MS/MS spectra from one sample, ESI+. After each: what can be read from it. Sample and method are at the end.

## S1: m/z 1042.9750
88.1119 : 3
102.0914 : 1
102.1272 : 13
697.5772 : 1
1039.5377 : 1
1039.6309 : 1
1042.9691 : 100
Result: By mass alone: 102.1272 C6H16N+, 102.0914 C5H12NO+, 88.1119 C5H14N+. Elutes at 666 s.

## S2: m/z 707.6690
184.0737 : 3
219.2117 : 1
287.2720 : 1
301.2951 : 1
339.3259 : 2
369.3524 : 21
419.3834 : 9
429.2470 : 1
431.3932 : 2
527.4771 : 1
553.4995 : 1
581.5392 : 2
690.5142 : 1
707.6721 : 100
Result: Candidate ion formulas, none certain: C44H87N2O4+ (score 0.14, explains 70%). Elutes at 695 s.

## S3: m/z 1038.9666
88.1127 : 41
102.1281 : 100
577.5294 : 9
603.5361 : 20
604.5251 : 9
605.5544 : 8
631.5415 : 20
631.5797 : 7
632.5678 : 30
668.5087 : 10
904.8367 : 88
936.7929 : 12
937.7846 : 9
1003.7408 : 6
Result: By mass alone: 102.1281 C6H16N+, 88.1127 C5H14N+. Elutes at 648 s.

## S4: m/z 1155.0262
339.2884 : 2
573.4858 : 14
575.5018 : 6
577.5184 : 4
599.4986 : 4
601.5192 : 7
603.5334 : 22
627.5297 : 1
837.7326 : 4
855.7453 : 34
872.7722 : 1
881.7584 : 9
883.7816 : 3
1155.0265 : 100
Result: [M+NH4]+ of C73H132O8; a weak lead is CCCCCC=CCC=CCCCCCCCC(=O)OCC(COC(=O)CCCCCCCC=CCC=CCCCCC)OC(=O)CCCCCC(CCCCCCCCCCC)OC(=O)CCCCCCCCCCCCCCC or something close to it. Elutes at 673 s.

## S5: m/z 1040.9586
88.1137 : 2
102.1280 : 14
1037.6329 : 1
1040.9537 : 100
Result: Ion formula probably C67H126NO6+. Likely class: Glycerolipids. Confidence 0.71. Elutes at 655 s.

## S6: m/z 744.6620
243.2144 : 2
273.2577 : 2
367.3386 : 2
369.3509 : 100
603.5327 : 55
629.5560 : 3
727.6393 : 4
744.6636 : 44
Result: Probably CE 24:5, C51H82O2, as [M+NH4]+. Confidence 0.79. Elutes at 657 s.
Peaks: 744.6636 C51H86NO2+ (precursor); 727.6393 C51H83O2+ (loss of NH3); 369.3509 C27H45+

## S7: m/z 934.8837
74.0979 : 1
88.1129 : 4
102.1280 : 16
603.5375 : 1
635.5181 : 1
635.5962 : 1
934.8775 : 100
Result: By mass alone: 102.1280 C6H16N+, 88.1129 C5H14N+. Elutes at 634 s.

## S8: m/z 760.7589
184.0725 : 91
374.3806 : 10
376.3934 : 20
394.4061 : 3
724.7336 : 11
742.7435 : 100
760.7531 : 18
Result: Losses from the precursor: H2O to 742.7435, 2 H2O to 724.7336. Elutes at 595 s.

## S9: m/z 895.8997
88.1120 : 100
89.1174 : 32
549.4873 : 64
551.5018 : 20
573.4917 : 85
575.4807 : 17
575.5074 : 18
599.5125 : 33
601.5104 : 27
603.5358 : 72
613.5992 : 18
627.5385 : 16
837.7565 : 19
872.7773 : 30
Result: By mass alone: 88.1120 C5H14N+. Elutes at 618 s.

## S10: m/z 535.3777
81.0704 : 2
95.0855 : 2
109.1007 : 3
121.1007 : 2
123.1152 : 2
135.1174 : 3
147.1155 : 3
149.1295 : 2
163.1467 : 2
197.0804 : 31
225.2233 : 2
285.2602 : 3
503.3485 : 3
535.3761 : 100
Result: By mass alone: 135.1174 C10H15+, 121.1007 C9H13+, 109.1007 C8H13+, 95.0855 C7H11+, 81.0704 C6H9+. Elutes at 600 s.

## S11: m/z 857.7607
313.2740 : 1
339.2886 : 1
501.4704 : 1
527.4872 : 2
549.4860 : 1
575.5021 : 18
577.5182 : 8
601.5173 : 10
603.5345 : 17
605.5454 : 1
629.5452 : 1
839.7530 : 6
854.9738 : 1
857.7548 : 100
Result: Ion formula probably C55H101O6+. Elutes at 626 s.
Peaks: 857.7548 C55H101O6+ (precursor); 839.7530 C55H99O5+ (loss of H2O); 603.5345 C39H71O4+; 601.5173 C39H69O4+; 577.5182 C37H69O4+; 575.5021 C37H67O4+; 549.4860 C35H65O4+; 339.2886 C21H39O3+; 313.2740 C19H37O3+

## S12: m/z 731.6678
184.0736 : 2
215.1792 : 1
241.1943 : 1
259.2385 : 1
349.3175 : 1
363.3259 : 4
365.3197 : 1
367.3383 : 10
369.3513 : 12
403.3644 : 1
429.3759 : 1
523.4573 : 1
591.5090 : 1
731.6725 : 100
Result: Unassigned. Elutes at 679 s.

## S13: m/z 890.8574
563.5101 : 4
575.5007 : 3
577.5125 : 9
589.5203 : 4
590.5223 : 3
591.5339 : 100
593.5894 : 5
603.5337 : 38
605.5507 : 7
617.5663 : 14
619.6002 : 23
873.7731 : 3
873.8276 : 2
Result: Ion formula probably C57H112NO5+. This ion alone may not settle the call. Confidence 0.81. Elutes at 675 s.
Peaks: 619.6002 C41H79O3+; 605.5507 C39H73O4+; 593.5894 C39H77O3+; 591.5339 C38H71O4+

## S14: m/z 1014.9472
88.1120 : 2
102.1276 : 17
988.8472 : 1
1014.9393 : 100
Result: Ion formula probably C65H124NO6+. Confidence 0.56. Elutes at 653 s.

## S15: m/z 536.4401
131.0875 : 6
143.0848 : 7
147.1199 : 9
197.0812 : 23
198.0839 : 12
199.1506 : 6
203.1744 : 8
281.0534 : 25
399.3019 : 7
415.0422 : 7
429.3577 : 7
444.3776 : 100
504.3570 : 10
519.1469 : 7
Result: By mass alone: 143.0848 C11H11+. Elutes at 600 s.

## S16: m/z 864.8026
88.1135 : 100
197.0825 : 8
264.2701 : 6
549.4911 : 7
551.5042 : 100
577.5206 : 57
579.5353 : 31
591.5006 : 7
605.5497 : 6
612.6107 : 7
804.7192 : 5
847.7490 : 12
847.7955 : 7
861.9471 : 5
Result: The ion is C54H106NO6+. Likely class: Glycerolipids. Confidence 0.98. Elutes at 606 s.
Peaks: 605.5497 C39H73O4+; 579.5353 C37H71O4+; 577.5206 C37H69O4+; 551.5042 C35H67O4+

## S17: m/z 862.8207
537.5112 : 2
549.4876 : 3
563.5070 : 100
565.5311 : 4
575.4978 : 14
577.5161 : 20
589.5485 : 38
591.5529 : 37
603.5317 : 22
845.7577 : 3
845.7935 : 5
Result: The ion is C55H108NO5+. This scan alone may not settle the call. Elutes at 659 s.

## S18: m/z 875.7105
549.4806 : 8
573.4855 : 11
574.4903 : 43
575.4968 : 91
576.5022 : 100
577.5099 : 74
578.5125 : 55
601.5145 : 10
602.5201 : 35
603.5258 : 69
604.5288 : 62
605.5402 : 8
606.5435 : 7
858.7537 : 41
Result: Ion formula probably C55H96NaO6+. This ion alone may not settle the call. Elutes at 609 s.

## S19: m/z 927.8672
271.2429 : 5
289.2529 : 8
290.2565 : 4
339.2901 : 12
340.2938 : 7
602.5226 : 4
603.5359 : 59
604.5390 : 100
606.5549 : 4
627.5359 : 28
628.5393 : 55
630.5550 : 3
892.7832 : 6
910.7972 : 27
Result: Ion formula probably C61H113O5+. The selected precursor is its M+2 isotope peak. Confidence 0.53. Elutes at 634 s.

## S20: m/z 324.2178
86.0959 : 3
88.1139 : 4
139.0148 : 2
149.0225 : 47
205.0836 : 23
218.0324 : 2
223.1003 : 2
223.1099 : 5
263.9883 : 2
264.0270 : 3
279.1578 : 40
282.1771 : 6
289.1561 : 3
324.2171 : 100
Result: Ion formula probably C18H30NO4+. This spectrum alone may not be enough to confirm it. Confidence 0.59. Elutes at 723 s.
Peaks: 324.2171 C18H30NO4+ (precursor); 279.1578 C16H23O4+ (loss of C2H7N); 149.0225 C8H5O3+
Structure candidates for C18H26O4 [M+NH4]+, most likely first: Dipentyl phthalate, CCCCCOC(=O)c1ccccc1C(=O)OCCCCC, p=0.21; none of these, p=0.79

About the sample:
Organism: Homo sapiens
Strain: HuH-7_Lok
Treatment: BSA-oleate
Genotype: TM6SF2 knockdown (shRNA)
Dose: 200 µM oleate for 24 h
Material: HuH-7_Lok liver cell line cells
Medium: delipidated serum DMEM
Study: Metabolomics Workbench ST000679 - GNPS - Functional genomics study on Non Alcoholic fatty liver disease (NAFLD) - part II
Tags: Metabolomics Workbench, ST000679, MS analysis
